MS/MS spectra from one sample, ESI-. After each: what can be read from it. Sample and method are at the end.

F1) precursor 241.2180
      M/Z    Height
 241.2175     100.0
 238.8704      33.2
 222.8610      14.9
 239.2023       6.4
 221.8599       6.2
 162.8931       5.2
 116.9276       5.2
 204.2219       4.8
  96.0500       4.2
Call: Reads as inorganic or metal-containing ion. The spectrum may be mixed. tR 15.7 min. Collision energy 24.

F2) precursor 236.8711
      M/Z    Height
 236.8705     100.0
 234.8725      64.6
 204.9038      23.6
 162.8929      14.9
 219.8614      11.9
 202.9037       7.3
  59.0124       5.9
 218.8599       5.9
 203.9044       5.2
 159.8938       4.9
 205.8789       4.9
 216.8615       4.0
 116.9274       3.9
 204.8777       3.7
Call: Reads as inorganic or metal-containing ion. tR 15.6 min. Collision energy 24.

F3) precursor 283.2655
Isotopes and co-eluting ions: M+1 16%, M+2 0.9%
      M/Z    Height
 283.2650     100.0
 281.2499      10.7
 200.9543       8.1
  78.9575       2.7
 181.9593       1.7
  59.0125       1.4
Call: Best ion formula, uncertain: C18H35O2-. tR 15.7 min. Collision energy 24.

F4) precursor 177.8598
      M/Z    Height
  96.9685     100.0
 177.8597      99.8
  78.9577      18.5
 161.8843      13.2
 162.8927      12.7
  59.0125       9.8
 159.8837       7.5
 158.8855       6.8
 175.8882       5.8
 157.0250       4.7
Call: Reads as inorganic or metal-containing ion. tR 15.6 min. Collision energy 24.

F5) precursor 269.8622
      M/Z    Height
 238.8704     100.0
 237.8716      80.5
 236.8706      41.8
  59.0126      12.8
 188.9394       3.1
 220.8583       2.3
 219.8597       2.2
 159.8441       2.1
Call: Reads as inorganic or metal-containing ion. The spectrum may be mixed. tR 15.6 min. Collision energy 24.

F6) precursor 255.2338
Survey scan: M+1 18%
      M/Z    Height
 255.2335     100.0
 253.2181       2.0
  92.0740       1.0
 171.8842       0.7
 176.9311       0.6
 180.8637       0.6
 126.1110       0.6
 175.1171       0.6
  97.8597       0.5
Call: Best ion formula, uncertain: C16H31O2-. tR 15.7 min. Collision energy 24.

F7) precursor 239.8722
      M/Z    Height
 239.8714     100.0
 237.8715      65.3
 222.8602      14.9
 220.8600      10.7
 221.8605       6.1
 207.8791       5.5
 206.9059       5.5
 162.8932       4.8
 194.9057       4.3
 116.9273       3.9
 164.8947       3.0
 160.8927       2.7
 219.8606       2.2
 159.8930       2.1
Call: Reads as inorganic or metal-containing ion. tR 15.6 min. Collision energy 24.

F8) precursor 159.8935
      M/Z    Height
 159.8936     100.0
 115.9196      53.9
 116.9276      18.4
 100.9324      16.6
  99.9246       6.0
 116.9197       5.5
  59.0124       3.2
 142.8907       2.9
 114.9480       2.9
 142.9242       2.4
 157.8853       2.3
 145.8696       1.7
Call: Reads as inorganic or metal-containing ion. tR 15.6 min. Collision energy 24.

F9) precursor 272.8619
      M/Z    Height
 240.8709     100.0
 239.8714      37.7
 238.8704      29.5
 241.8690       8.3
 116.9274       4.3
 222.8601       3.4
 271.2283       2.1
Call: Reads as inorganic or metal-containing ion. tR 15.6 min. Collision energy 24.

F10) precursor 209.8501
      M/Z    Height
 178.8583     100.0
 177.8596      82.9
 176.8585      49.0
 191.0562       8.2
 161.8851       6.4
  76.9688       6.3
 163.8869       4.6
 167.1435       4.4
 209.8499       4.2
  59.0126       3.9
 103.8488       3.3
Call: Reads as inorganic or metal-containing ion. The spectrum may be mixed. tR 15.7 min. Collision energy 24.

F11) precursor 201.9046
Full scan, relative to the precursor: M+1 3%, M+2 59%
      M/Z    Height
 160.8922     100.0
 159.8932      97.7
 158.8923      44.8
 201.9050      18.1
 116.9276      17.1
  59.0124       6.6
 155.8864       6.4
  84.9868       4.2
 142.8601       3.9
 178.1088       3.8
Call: Reads as inorganic or metal-containing ion. tR 15.6 min. Collision energy 24.

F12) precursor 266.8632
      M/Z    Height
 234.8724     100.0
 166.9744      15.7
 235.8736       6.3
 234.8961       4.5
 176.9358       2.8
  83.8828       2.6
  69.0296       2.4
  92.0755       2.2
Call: Reads as inorganic or metal-containing ion. tR 15.6 min. Collision energy 24.

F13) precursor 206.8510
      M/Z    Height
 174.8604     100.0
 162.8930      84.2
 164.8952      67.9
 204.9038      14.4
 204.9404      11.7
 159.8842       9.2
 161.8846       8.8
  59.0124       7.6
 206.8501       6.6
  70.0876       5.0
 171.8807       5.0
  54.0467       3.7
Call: Reads as inorganic or metal-containing ion. The spectrum may be mixed. tR 15.7 min. Collision energy 24.

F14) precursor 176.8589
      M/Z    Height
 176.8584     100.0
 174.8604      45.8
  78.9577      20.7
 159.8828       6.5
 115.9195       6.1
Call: Reads as inorganic or metal-containing ion. tR 15.6 min. Collision energy 24.

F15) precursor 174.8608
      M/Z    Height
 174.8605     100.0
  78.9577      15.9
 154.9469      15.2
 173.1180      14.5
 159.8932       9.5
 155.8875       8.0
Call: Reads as inorganic or metal-containing ion. tR 15.6 min. Collision energy 24.

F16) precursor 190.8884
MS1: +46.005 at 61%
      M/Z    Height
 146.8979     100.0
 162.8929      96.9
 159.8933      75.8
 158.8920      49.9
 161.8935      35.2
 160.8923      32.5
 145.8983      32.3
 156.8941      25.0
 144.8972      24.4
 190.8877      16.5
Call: Reads as inorganic or metal-containing ion. tR 15.7 min. Collision energy 24.

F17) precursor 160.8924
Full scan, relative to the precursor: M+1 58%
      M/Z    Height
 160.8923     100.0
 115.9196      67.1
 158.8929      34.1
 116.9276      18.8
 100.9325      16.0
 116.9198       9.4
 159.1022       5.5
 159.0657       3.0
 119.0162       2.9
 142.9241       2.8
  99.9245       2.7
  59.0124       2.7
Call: Reads as inorganic or metal-containing ion. tR 15.7 min. Collision energy 24.

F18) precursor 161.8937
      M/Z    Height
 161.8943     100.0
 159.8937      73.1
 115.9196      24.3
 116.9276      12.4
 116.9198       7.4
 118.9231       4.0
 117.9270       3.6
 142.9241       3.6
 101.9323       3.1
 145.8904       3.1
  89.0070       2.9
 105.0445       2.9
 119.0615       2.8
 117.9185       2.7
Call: Reads as inorganic or metal-containing ion. tR 15.6 min. Collision energy 24.

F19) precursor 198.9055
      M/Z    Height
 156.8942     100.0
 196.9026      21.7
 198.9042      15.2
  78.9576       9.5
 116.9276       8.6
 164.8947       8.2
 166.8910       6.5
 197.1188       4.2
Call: Reads as inorganic or metal-containing ion. The spectrum may be mixed. tR 15.6 min. Collision energy 24.

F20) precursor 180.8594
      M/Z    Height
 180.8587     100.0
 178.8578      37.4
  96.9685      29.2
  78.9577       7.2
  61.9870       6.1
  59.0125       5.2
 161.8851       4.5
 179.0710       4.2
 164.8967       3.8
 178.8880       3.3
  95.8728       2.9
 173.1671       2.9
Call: Reads as inorganic or metal-containing ion. tR 15.6 min. Collision energy 24.

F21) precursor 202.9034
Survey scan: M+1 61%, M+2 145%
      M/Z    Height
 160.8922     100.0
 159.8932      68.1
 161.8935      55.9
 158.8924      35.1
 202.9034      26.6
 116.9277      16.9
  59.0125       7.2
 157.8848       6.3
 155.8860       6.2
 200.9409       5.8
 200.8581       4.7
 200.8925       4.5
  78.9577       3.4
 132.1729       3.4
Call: Reads as inorganic or metal-containing ion. tR 15.6 min. Collision energy 24.

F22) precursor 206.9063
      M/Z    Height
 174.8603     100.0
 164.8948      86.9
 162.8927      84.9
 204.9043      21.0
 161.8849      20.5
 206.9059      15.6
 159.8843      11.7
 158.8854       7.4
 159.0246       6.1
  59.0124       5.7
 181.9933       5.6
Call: Reads as inorganic or metal-containing ion. The spectrum may be mixed. tR 15.7 min. Collision energy 24.

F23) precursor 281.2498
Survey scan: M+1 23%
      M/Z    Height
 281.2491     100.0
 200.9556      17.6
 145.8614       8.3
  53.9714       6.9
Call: Best ion formula, uncertain: C18H33O2-. tR 15.7 min. Collision energy 24.

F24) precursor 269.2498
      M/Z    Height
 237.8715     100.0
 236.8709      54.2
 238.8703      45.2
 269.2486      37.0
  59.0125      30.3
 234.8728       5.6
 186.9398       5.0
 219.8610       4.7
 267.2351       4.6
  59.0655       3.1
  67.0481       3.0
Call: Best ion formula, uncertain: C17H33O2-. Some main peaks are unassigned, so the spectrum may be mixed. The spectrum may be mixed. tR 15.7 min. Collision energy 24.

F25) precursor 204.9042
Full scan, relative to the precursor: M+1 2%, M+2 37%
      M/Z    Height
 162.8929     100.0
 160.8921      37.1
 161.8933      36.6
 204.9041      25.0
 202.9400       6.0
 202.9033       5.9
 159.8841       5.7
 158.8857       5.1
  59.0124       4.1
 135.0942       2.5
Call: Reads as inorganic or metal-containing ion. tR 15.6 min. Collision energy 24.

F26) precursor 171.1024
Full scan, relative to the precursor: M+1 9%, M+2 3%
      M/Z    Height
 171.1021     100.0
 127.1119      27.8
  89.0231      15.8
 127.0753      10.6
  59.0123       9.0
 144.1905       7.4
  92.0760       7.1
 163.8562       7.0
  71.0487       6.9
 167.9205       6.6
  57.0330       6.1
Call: Best ion formula, uncertain: C9H15O3-. This scan alone may not settle the call. tR 15.7 min. Collision energy 24.
Fragment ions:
  89.0231 C3H5O3- (C6H10 lost)
  127.0753 C7H11O2- (C2H4O lost)
  127.1119 C8H15O- (CO2 lost)
  171.1021 precursor

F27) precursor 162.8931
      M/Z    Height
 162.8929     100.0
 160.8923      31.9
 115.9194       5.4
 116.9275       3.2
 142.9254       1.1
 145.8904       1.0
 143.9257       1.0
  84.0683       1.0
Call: Reads as inorganic or metal-containing ion. tR 15.6 min. Collision energy 24.

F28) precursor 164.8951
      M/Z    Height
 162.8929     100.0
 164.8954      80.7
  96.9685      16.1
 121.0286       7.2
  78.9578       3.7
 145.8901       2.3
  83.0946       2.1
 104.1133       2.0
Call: Reads as inorganic or metal-containing ion. tR 15.6 min. Collision energy 24.

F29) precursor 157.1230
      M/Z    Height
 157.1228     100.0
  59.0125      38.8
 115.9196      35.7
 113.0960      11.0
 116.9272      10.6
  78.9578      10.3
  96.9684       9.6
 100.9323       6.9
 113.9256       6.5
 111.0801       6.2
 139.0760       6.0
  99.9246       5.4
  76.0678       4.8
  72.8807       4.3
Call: Unassigned. The spectrum may be mixed. tR 15.7 min. Collision energy 24.

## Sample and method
Source: Homo sapiens
Acquired on: Thermo Q Exactive Orbitrap
Study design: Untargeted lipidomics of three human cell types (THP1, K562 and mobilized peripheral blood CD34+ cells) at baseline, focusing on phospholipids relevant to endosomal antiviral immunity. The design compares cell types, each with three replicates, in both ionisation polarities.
Sample: strain: K562; genotype: IFITM3 overexpression; material: cultured cells; chromatography: Reversed phase; ACQUITY UPLC HSS T3 (150 x 2.1mm,1.8um); group: K562 Oe-IFITM3
Title: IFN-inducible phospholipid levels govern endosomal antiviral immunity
